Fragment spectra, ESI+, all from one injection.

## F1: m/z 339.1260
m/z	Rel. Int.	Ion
136.0756	0.123
139.1227	0.134
145.0647	0.346	C10H9O+ (C7H14O4S lost)
164.0705	0.995
182.0811	0.697
199.1116	0.293	C14H15O+ (C3H8O4S lost)
213.1271	0.300	C15H17O+ (C2H6O4S lost)
223.1117	0.172	C16H15O+ (CH8O4S lost)
239.1752	0.163
241.1221	1.000	C16H17O2+ (CH6O3S lost)
259.1325	0.945	C16H19O3+ (CH4O2S lost)
260.1377	0.139
277.1425	0.152	C16H21O4+ (CH2OS lost)
321.1154	0.325	C17H21O4S+ (H2O lost)
Identity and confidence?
Best ion formula, uncertain: C17H23O5S+. Another ion of the same compound would help confirm this. Confidence 0.69. Observed at 208 s.

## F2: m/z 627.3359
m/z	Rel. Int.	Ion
70.0654	0.219	C4H8N+
86.0966	0.104	C5H12N+
91.9304	0.057
180.1020	0.080	C10H14NO2+
317.1487	0.196	C17H21N2O4+
377.1700	0.107	C19H25N2O6+
378.4463	0.060
397.2118	0.057	C23H29N2O4+
442.2311	0.066	C21H34N2O8+•
484.2499	0.097	C31H34NO4+ (C2H13N3O4 lost)
502.2554	0.606	C26H36N3O7+ (C7H11NO lost)
503.2608	0.082
609.3210	0.110
627.3383	1.000	C33H47N4O8+ precursor
What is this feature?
C33H47N4O8+; most likely C33H46N4O8 as [M+H]+. No structure assigned. This scan alone may not settle the call. Confidence 0.79. Observed at 208 s.

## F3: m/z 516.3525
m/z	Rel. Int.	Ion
95.0858	0.058	C7H11+
113.0962	0.061	C7H13O+
157.1010	0.059	C12H13+
223.1487	0.059	C17H19+
251.1796	0.170	C19H23+
269.1891	0.083	C19H25O+
363.2688	0.151
381.2791	0.149	C26H37O2+ (CH13NO6 lost)
409.2735	0.812
410.2784	0.094
427.2841	1.000	C27H39O4+ (H11NO4 lost)
428.2882	0.130
445.2947	0.427	C27H41O5+ (H9NO3 lost)
446.3006	0.057
Identity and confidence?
C27H50NO8+; most likely C27H46O8 as [M+NH4]+. No structure assigned. Confidence 0.88. Observed at 209 s.

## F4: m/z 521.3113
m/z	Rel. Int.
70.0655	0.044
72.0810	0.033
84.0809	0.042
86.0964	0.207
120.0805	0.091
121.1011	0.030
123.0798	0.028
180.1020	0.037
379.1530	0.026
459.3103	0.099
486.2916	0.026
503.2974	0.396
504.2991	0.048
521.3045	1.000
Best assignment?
Fragments with one fitting formula: 121.1011 C9H13+, 120.0805 C8H10N+, 86.0964 C5H12N+, 84.0809 C5H10N+, 72.0810 C4H10N+, 70.0655 C4H8N+. Often a marker: 120.0805 (phenylalanine immonium), 86.0964 (leucine or isoleucine immonium); isomers are possible. Observed at 209 s.

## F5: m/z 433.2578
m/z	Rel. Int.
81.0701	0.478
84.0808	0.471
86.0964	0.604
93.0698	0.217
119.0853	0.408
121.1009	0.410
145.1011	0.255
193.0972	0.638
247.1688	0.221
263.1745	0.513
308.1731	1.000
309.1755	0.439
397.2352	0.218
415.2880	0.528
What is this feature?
Fragments with one fitting formula: 145.1011 C11H13+, 121.1009 C9H13+, 119.0853 C9H11+, 93.0698 C7H9+, 86.0964 C5H12N+, 84.0808 C5H10N+, 81.0701 C6H9+. Often a marker: 86.0964 (leucine or isoleucine immonium), 84.0808 (lysine or pipecolate immonium); isomers are possible. Observed at 209 s.

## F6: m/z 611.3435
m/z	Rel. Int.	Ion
70.0656	0.081	C4H8N+
86.0965	0.104	C5H12N+
124.0758	0.042	C7H10NO+
140.0682	0.041
142.0861	0.075	C7H12NO2+
166.0863	0.146	C9H12NO2+
180.1017	0.084	C10H14NO2+
303.1699	0.106	C17H23N2O3+
345.1812	1.000	C19H25N2O4+
346.1861	0.092
470.2656	0.531	C26H36N3O5+ (C7H11NO2 lost)
471.2628	0.068	C30H35N2O3+ (C3H12N2O4 lost)
486.2599	0.354	C26H36N3O6+ (C7H11NO lost)
611.3429	0.833	C33H47N4O7+ precursor
Annotation?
C33H47N4O7+; most likely C33H46N4O7 as [M+H]+. No structure assigned. Confidence 0.87. Observed at 210 s.
Ranked candidates for C33H46N4O7 [M+H]+: CCC1C(C=C2NC(Cc3[nH]c(CC4NC(=O)C(C(C)O)=C4C)c(C)c3CCC(=O)O)=C(CCC(=O)O)C2C)NC(=O)C1C: 0.09; CCC1C(CC2=NC(Cc3[nH]c(CC4NC(=O)C(CCO)=C4C)c(C)c3CCC(=O)O)C(CCC(=O)O)=C2C)NC(=O)C1C (in silico): 0.07; CCC1=C(C)C(Cc2[nH]c(Cc3[nH]c(CC4NC(=O)C(C)C4CCO)c(C)c3CCC(=O)O)c(CCC(=O)O)c2C)NC1=O (in silico): 0.04; something else: 0.80

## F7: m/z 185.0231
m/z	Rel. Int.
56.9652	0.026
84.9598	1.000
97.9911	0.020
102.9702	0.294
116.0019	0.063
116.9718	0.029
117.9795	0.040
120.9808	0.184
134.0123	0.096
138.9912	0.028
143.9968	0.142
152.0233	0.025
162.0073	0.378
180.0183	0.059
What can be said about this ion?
Reads as calcium adduct ion (CaC5H9N2O3+). Confidence 0.93. Observed at 211 s.

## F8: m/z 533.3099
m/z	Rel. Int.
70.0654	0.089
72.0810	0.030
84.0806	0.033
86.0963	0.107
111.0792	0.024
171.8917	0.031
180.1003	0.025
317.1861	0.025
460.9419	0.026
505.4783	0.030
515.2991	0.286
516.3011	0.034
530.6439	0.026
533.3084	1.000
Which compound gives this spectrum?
Neutral losses: H2O to 515.2991. Fragments with one fitting formula: 86.0963 C5H12N+, 84.0806 C5H10N+, 72.0810 C4H10N+, 70.0654 C4H8N+. Often a marker: 86.0963 (leucine or isoleucine immonium), 70.0654 (proline immonium); isomers are possible. Observed at 211 s.

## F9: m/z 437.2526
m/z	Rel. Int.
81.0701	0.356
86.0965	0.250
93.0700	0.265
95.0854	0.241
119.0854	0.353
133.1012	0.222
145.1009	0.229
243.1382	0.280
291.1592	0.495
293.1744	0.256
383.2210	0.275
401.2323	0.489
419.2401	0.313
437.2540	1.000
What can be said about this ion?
Neutral losses: 2 H2O to 401.2323, 3 H2O to 383.2210. Fragments with one fitting formula: 145.1009 C11H13+, 133.1012 C10H13+, 119.0854 C9H11+, 95.0854 C7H11+, 93.0700 C7H9+, 86.0965 C5H12N+, 81.0701 C6H9+. Often a marker: 86.0965 (leucine or isoleucine immonium); isomers are possible. Observed at 212 s.

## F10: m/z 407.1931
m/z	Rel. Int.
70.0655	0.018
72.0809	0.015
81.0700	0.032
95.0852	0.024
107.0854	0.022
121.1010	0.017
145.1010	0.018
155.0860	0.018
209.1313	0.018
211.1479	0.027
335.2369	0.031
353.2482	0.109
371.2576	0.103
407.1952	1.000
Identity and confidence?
Best ion formula, uncertain: C22H28N2NaO4+. Another ion of the same compound would help confirm this. Observed at 212 s.

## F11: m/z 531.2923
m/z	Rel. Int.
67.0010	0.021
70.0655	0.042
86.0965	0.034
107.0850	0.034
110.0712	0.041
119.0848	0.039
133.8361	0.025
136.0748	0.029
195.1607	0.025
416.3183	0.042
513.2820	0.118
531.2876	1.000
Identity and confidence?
Neutral losses: H2O to 513.2820. Fragments with one fitting formula: 119.0848 C9H11+, 110.0712 C5H8N3+, 107.0850 C8H11+, 86.0965 C5H12N+, 70.0655 C4H8N+. Often a marker: 110.0712 (histidine immonium), 86.0965 (leucine or isoleucine immonium), 70.0655 (proline immonium); isomers are possible. Observed at 212 s.

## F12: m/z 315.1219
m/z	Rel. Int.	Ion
105.0699	0.048	C8H9+
107.0491	0.128	C7H7O+
121.0647	0.028
123.0440	0.176	C7H7O2+ (C11H12O3 lost)
133.0647	1.000	C9H9O+ (C9H10O4 lost)
134.0681	0.044
145.0648	0.085	C10H9O+ (C8H10O4 lost)
149.0597	0.070	C9H9O2+ (C9H10O3 lost)
165.0546	0.099	C9H9O3+ (C9H10O2 lost)
251.1058	0.025
261.0906	0.037
279.1010	0.113	C18H15O3+ (2 H2O lost)
297.1114	0.169	C18H17O4+ (H2O lost)
315.1225	0.036	C18H19O5+ precursor
What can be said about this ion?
Tentatively 6-Hydroxyenterolactone, O=C1OCC(Cc2cccc(O)c2)C1Cc1cc(O)ccc1O or a related isomer (C18H18O5, [M+H]+). Likely class: Furanoid lignans. Confidence 0.52. Observed at 214 s.
Ranked candidates for C18H18O5 [M+H]+: 5-Hydroxyenterolactone, O=C1OCC(Cc2cccc(O)c2)C1Cc1cc(O)cc(O)c1: 0.26; 4'-Hydroxyenterolactone, O=C1OCC(Cc2ccc(O)c(O)c2)C1Cc1cccc(O)c1: 0.10; 4-Hydroxyenterolactone, O=C1OCC(Cc2cccc(O)c2)C1Cc1ccc(O)c(O)c1: 0.08; 6'-Hydroxyenterolactone, O=C1OCC(Cc2cc(O)ccc2O)C1Cc1cccc(O)c1: 0.04; 6-Hydroxyenterolactone, O=C1OCC(Cc2cccc(O)c2)C1Cc1cc(O)ccc1O: 0.04; something else: 0.48

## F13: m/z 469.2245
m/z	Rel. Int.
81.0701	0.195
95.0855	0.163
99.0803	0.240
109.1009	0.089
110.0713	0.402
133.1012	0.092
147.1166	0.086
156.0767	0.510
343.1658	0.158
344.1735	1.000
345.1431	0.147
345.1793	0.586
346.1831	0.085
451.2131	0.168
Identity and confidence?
Neutral losses: H2O to 451.2131. Fragments with one fitting formula: 156.0767 C6H10N3O2+, 147.1166 C11H15+, 133.1012 C10H13+, 110.0713 C5H8N3+, 109.1009 C8H13+, 99.0803 C6H11O+, 95.0855 C7H11+, 81.0701 C6H9+. Often a marker: 110.0713 (histidine immonium); isomers are possible. Observed at 214 s.

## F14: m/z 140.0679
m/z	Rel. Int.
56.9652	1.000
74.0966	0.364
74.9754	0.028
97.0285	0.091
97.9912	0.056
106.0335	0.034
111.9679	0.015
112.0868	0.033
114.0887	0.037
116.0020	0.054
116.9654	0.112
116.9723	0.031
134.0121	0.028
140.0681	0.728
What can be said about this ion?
Not annotated. Observed at 214 s.

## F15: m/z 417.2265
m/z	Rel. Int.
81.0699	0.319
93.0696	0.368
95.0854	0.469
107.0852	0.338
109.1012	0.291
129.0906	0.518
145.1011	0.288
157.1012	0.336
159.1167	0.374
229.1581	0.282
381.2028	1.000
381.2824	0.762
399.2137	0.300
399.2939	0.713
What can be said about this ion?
Fragments with one fitting formula: 159.1167 C12H15+, 157.1012 C12H13+, 145.1011 C11H13+, 109.1012 C8H13+, 107.0852 C8H11+, 95.0854 C7H11+, 93.0696 C7H9+, 81.0699 C6H9+. Observed at 214 s.

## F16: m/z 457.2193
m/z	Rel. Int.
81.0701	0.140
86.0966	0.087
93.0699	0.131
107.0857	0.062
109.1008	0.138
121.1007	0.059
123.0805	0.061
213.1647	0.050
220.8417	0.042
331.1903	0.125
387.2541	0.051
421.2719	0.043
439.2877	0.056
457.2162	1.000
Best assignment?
Fragments with one fitting formula: 123.0805 C8H11O+, 121.1007 C9H13+, 109.1008 C8H13+, 107.0857 C8H11+, 93.0699 C7H9+, 86.0966 C5H12N+, 81.0701 C6H9+. Often a marker: 86.0966 (leucine or isoleucine immonium); isomers are possible. Observed at 215 s.

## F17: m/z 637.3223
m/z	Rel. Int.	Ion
86.0963	0.014
140.0684	0.023
271.1452	0.050
285.1593	0.023
343.1652	0.299	C19H23N2O4+
344.1731	1.000	C19H24N2O4+•
345.1767	0.083
468.2467	0.012
469.2560	0.096	C23H37N2O8+ (C11H8N2 lost)
512.2397	0.077	C27H34N3O7+ (C7H11NO lost)
637.3224	0.250	C34H45N4O8+ precursor
What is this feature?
C34H45N4O8+; most likely C17H22N2O4 as [2M+H]+. No structure assigned. Another ion of the same compound would help confirm this. Confidence 0.86. Observed at 215 s.

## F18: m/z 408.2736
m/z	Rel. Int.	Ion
81.0700	0.342	C6H9+
105.0701	0.312	C8H9+
107.0855	0.297	C8H11+
121.1010	0.305	C9H13+
133.1009	0.434	C10H13+
145.1008	0.405	C11H13+
147.1169	0.616	C11H15+
159.1169	0.366	C12H15+
161.1323	0.311	C12H17+
255.2108	0.795	C19H27+ (C4H11NO5 lost)
273.2209	1.000	C19H29O+ (C4H9NO4 lost)
331.2270	0.421	C21H31O3+ (C2H7NO2 lost)
349.2359	0.330	C21H33O4+ (C2H5NO lost)
353.2451	0.349
Best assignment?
C23H38NO5+; most likely C23H34O5 as [M+NH4]+. No structure assigned. Confidence 0.77. Observed at 216 s.

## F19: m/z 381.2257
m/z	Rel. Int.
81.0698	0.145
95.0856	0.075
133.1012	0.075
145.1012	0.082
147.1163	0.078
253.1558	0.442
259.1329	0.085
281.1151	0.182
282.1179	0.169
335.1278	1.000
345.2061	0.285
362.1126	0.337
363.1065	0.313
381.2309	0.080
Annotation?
Best ion formula, uncertain: C21H33O6+. This scan alone may not settle the call. Some main peaks are unassigned, so the spectrum may be mixed. Observed at 216 s.

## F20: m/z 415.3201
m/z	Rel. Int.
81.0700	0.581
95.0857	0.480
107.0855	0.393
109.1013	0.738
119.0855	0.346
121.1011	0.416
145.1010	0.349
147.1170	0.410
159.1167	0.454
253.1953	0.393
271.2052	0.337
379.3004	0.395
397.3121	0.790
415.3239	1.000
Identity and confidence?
Neutral losses: 2 H2O to 379.3004. Fragments with one fitting formula: 159.1167 C12H15+, 147.1170 C11H15+, 145.1010 C11H13+, 121.1011 C9H13+, 119.0855 C9H11+, 109.1013 C8H13+, 107.0855 C8H11+, 95.0857 C7H11+, 81.0700 C6H9+. Observed at 217 s.

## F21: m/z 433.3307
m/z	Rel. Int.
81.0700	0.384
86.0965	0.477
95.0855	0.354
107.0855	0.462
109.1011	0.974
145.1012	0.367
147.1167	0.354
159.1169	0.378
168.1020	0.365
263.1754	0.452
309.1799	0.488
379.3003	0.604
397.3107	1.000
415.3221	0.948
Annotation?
Neutral losses: 2 H2O to 397.3107, 3 H2O to 379.3003. Fragments with one fitting formula: 159.1169 C12H15+, 147.1167 C11H15+, 145.1012 C11H13+, 109.1011 C8H13+, 107.0855 C8H11+, 95.0855 C7H11+, 86.0965 C5H12N+, 81.0700 C6H9+. Often a marker: 86.0965 (leucine or isoleucine immonium); isomers are possible. Observed at 218 s.

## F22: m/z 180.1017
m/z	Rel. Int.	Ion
56.9652	0.172
97.9913	0.064
110.0965	0.025	C7H12N+ (C3H2O2 lost)
111.9682	0.036
116.0018	0.091
120.0807	0.104	C8H10N+ (C2H4O2 lost)
121.0885	0.075	C8H11N+•
129.9789	0.014
134.0124	0.038
136.1122	0.032	C9H14N+ (CO2 lost)
138.0913	0.153	C8H12NO+ (C2H2O lost)
157.9928	0.026
162.0911	0.051	C10H12NO+ (H2O lost)
180.1018	1.000	C10H14NO2+ precursor
What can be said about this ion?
The ion is C10H14NO2+. Confidence 0.93. Observed at 219 s.

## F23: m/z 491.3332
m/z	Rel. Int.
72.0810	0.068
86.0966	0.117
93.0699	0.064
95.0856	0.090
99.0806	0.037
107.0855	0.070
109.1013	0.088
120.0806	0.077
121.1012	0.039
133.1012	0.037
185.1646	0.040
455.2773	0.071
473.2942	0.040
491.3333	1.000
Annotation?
Fragments with one fitting formula: 133.1012 C10H13+, 121.1012 C9H13+, 120.0806 C8H10N+, 109.1013 C8H13+, 107.0855 C8H11+, 99.0806 C6H11O+, 95.0856 C7H11+, 93.0699 C7H9+, 86.0966 C5H12N+, 72.0810 C4H10N+. Often a marker: 120.0806 (phenylalanine immonium), 86.0966 (leucine or isoleucine immonium); isomers are possible. Observed at 219 s.

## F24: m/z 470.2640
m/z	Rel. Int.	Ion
55.0547	0.044	C4H7+
83.0856	0.109	C6H11+
126.0913	0.106	C7H12NO+
152.0706	0.030
166.0862	0.195	C9H12NO2+
178.0864	0.044	C10H12NO2+
180.1016	0.088	C10H14NO2+
285.1585	0.055	C17H21N2O2+ (C9H15NO3 lost)
301.1550	0.050	C17H21N2O3+ (C9H15NO2 lost)
303.1690	0.031
344.1720	0.037
345.1809	1.000	C19H25N2O4+ (C7H11NO lost)
346.1831	0.081
470.2644	0.934	C26H36N3O5+ precursor
Which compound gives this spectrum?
Best ion formula, uncertain: C26H36N3O5+. Possibly formed in the source. Confidence 0.89. Observed at 220 s.

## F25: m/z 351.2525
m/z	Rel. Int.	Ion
81.0699	0.401	C6H9+
95.0854	0.589	C7H11+
105.0700	0.477	C8H9+
107.0855	0.455	C8H11+
147.1170	0.510	C11H15+
148.0755	0.543
149.0964	0.458	C10H13O+
161.1327	0.420	C12H17+ (C9H18O4 lost)
166.0864	1.000
211.1484	0.659
297.2198	0.852
315.1958	0.569
315.2315	0.644	C21H31O2+ (2 H2O lost)
333.2414	0.460	C21H33O3+ (H2O lost)
Which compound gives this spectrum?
C21H35O4+; most likely C21H34O4 as [M+H]+. No structure assigned. Confidence 0.72. Observed at 222 s.
Ranked candidates for C21H34O4 [M+H]+: Tetrahydrocorticosterone, CC12CC(O)C3C(CCC4CC(O)CCC43C)C1CCC2C(=O)CO: 0.29; Pregnanetriolone, CC(O)C1(O)CCC2C3CCC4CC(O)CCC4(C)C3C(=O)CC21C: 0.11; something else: 0.60

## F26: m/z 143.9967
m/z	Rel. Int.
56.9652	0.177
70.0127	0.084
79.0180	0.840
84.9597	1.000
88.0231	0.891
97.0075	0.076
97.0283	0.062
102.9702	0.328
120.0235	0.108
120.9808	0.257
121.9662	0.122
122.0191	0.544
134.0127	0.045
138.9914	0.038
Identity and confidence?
Fragments with one fitting formula: 97.0283 C5H5O2+, 79.0180 C5H3O+. Observed at 222 s.

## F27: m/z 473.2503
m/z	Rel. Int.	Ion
81.0699	0.050	C6H9+
86.0961	0.032
95.0853	0.036	C7H11+
107.0853	0.033	C8H11+
171.1163	0.030	C13H15+
180.1016	0.033
365.2850	0.100
366.2868	0.047
383.2951	0.082
384.2968	0.051
401.3035	0.035
455.2385	0.358	C25H36NaO6+ (H2O lost)
456.2422	0.034
473.2492	1.000	C25H38NaO7+ precursor
Annotation?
C25H38NaO7+; most likely C25H38O7 as [M+Na]+. No structure assigned. Confidence 0.79. Observed at 222 s.

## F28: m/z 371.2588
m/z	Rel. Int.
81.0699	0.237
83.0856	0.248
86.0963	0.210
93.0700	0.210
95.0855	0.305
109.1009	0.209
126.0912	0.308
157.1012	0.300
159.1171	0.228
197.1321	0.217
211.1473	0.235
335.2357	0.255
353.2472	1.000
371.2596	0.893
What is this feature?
Fragments with one fitting formula: 159.1171 C12H15+, 157.1012 C12H13+, 126.0912 C7H12NO+, 109.1009 C8H13+, 95.0855 C7H11+, 93.0700 C7H9+, 86.0963 C5H12N+, 83.0856 C6H11+, 81.0699 C6H9+. Often a marker: 86.0963 (leucine or isoleucine immonium); isomers are possible. Observed at 222 s.

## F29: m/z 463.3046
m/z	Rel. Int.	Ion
81.0699	0.669	C6H9+
95.0854	0.542	C7H11+
99.0805	0.333	C6H11O+
107.0855	0.327	C8H11+
109.1012	0.743	C8H13+
119.0854	0.316	C9H11+
147.1168	0.272	C11H15+
157.1011	0.314	C12H13+
159.1169	0.330	C12H15+
391.2641	0.304	C27H35O2+ (H8O4 lost)
409.2740	0.407	C27H37O3+ (3 H2O lost)
427.2813	1.000
445.2977	0.719
463.3113	0.314
Identity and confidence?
The ion is C27H43O6+. Confidence 1.00. Observed at 223 s.

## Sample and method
Organism or sample type: Rattus norvegicus
Instrument: maXis
Study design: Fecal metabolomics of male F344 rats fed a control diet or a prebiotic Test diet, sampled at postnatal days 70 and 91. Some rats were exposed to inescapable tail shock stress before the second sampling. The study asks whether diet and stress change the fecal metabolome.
Material: feces
Method: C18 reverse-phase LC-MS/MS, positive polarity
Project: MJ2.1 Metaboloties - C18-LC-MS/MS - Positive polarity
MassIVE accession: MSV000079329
